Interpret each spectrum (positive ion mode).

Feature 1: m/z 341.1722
dominant, over 25% | 110.071 120.080 [C8H10N+] 129.103 143.119 195.114 [C15H15+] 200.107 [C13H14NO+] 205.098 223.103 226.084 [C14H12NO2+] 241.117 [C11H17N2O4+] 341.172 [C16H25N2O6+ (precursor)]
intermediate, 5 to 25% | 116.072 130.063 [C9H8N+] 136.081 137.076 138.106 145.063 [C10H9O+] 146.060 [C9H8NO+] 149.071 [C8H9N2O+] 152.073 161.067 164.070 [C9H10NO2+] 180.082 192.109 198.025 199.073 [C13H11O2+] 199.179 215.133 255.071 269.140 281.076 286.141 295.077 323.089 323.173 339.171
Result: Ion formula probably C16H25N2O6+. A better scan would help confirm this. Estimated probability 0.68. RT 2.9 min.
Candidates for C16H24N2O6 [M+H]+, with the chance of each: Cc1cccc(C(O)CN(CCO)C(=O)OC(C)(C)C)c1[N+](=O)[O-] (0.24) | something else (0.76)

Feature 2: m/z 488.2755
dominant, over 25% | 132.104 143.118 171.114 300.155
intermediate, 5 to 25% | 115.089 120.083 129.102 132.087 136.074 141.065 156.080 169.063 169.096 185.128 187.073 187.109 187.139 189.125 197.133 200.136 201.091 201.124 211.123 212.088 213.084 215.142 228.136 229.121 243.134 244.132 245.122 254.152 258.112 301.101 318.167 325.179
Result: Fragments with one fitting formula: 156.080 C11H10N+, 143.118 C7H15N2O+, 129.102 C6H13N2O+. RT 3.0 min.

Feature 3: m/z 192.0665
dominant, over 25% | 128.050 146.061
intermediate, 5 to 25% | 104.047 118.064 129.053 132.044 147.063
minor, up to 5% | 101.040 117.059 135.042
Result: The ion is C10H10NO3+. A better scan would help confirm this. RT 2.9 min.

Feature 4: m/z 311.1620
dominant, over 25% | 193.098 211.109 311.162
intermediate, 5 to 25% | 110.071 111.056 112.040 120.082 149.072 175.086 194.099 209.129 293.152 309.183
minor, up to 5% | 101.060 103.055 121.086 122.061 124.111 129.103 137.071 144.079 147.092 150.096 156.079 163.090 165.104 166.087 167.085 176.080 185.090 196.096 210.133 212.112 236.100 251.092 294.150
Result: Ranked ion formulas (unconfirmed): C14H24N4O2P+ 0.14. Precursor loses H2O to 293.152. Fragments with one fitting formula: 129.103 C6H13N2O+. RT 3.0 min.

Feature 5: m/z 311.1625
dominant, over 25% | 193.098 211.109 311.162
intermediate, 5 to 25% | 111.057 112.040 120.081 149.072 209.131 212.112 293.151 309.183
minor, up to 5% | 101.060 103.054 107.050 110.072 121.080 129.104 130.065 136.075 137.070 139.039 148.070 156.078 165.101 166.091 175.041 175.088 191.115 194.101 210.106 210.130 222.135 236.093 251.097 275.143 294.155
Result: Ranked ion formulas (unconfirmed): C14H24N4O2P+ 0.12. Precursor loses H2O to 293.151. Fragments with one fitting formula: 120.081 C8H10N+, 112.040 C5H6NO2+, 103.054 C8H7+, 101.060 C5H9O2+. Possible markers: 120.081 (phenylalanine immonium). RT 3.0 min.

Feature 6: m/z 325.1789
dominant, over 25% | 207.114 [C16H15+] 225.125 [C16H17O+] 325.179 [C21H25O3+ (precursor)]
intermediate, 5 to 25% | 125.072 126.056 163.088 181.098 208.118 307.167 [C21H23O2+]
minor, up to 5% | 101.062 110.071 112.076 120.083 122.062 124.064 129.102 130.085 132.084 136.078 137.073 138.077 145.087 146.100 151.086 159.036 164.073 164.091 165.104 180.107 182.102 189.103 221.099 226.128 263.147 280.113 308.170
Result: Ion formula probably C21H25O3+. A better scan would help confirm this. Estimated probability 0.82. RT 3.1 min.

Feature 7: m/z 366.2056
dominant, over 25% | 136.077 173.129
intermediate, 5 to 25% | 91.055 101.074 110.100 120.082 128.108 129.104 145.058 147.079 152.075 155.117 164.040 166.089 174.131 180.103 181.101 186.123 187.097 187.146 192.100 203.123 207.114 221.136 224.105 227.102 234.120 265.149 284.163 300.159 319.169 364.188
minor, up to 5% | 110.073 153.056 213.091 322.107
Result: Ion formula probably C23H28NO3+. This ion alone may not settle the call. RT 3.1 min.

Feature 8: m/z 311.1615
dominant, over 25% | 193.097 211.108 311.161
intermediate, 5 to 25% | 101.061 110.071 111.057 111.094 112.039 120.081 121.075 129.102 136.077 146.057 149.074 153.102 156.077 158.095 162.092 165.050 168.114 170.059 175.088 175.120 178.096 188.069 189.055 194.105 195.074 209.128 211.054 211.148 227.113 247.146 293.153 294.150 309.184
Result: Precursor loses CH2O2 + H2O to 247.146. Fragments with one fitting formula: 158.095 C11H12N+, 120.081 C8H10N+, 112.039 C5H6NO2+. Possible markers: 120.081 (phenylalanine immonium). RT 2.9 min.

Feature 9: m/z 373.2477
dominant, over 25% | 129.067 169.134 196.146 197.130 [C15H17+] 214.156 [C15H20N+]
intermediate, 5 to 25% | 101.073 110.073 112.040 120.082 129.102 [C6H13N2O+] 130.070 132.103 136.075 [C8H10NO+] 141.067 143.117 [C7H15N2O+] 152.107 [C9H14NO+] 170.061 170.138 175.116 194.098 198.133 201.127 [C14H17O+] 211.084 214.111 215.162 224.140 [C16H18N+] 225.129 233.165 [C14H21N2O+] 242.152 [C16H20NO+] 355.238 [C22H31N2O2+] 356.159
minor, up to 5% | 128.083 159.088 181.099 [C14H13+] 183.115 [C14H15+] 202.088
Result: Ion formula probably C22H33N2O3+. A better scan would help confirm this. Estimated probability 0.73. RT 3.1 min.

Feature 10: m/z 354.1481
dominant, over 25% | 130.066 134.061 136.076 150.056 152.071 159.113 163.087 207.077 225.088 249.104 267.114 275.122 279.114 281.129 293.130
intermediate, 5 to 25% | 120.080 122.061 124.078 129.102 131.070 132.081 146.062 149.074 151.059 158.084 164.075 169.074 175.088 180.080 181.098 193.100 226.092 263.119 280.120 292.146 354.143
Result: Fragments with one fitting formula: 129.102 C6H13N2O+, 120.080 C8H10N+. Possible markers: 120.080 (phenylalanine immonium). RT 3.2 min.

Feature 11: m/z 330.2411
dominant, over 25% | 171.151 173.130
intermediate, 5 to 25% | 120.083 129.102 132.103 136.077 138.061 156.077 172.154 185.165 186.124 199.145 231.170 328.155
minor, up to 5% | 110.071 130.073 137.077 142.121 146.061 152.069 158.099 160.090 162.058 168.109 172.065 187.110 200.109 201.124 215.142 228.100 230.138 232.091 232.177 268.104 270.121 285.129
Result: Ion formula probably C21H32NO2+. Much of the strong signal is not assigned to this ion. RT 3.2 min.

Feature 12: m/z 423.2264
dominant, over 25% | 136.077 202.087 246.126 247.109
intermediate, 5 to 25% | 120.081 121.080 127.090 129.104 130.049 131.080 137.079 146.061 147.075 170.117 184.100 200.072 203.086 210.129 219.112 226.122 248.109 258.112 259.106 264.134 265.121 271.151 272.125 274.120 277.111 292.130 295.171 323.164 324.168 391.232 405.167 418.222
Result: Fragments with one fitting formula: 170.117 C9H16NO2+, 131.080 C5H11N2O2+, 130.049 C5H8NO3+, 120.081 C8H10N+. Possible markers: 120.081 (phenylalanine immonium). RT 3.1 min.

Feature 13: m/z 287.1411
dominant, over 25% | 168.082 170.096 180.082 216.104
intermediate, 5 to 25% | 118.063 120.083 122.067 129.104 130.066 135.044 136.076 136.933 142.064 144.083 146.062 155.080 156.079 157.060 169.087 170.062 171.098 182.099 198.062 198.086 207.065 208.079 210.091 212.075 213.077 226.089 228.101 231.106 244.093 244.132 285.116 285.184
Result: Ranked ion formulas (unconfirmed): C13H23N2O3S+ 0.27. Fragments with one fitting formula: 170.096 C12H12N+. RT 2.9 min.

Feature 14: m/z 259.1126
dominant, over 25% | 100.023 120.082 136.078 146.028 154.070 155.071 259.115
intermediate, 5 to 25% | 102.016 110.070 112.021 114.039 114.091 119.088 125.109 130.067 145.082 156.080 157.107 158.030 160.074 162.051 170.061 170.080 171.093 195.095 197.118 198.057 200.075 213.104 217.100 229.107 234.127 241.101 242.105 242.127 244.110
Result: Precursor loses H2O to 241.101, C2H2O to 217.100, CH2O2 + H2O to 195.095. Fragments with one fitting formula: 114.091 C6H12NO+. RT 2.9 min.

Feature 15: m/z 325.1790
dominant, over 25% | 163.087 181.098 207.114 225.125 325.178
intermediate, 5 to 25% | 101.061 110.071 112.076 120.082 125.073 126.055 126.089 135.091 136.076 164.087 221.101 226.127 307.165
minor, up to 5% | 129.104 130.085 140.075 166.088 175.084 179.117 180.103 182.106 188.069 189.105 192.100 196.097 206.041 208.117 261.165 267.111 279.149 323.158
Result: Fragments with one fitting formula: 136.076 C8H10NO+, 112.076 C6H10NO+. RT 3.1 min.

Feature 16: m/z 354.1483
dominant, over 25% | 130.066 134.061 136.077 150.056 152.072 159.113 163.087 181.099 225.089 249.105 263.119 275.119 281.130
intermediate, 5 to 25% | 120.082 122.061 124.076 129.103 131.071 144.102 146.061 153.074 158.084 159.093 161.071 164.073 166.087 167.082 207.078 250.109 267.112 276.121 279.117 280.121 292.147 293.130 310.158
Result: Precursor loses C2H5NO2 to 279.117. Fragments with one fitting formula: 144.102 C7H14NO2+, 124.076 C7H10NO+. RT 3.2 min.

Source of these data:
Organism or sample type: Homo sapiens
Acquired on: maXis
Study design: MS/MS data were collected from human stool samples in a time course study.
Material: stool
Method: maXis instrument, MS/MS
Data set: Human Stool Study from Human Stool
MassIVE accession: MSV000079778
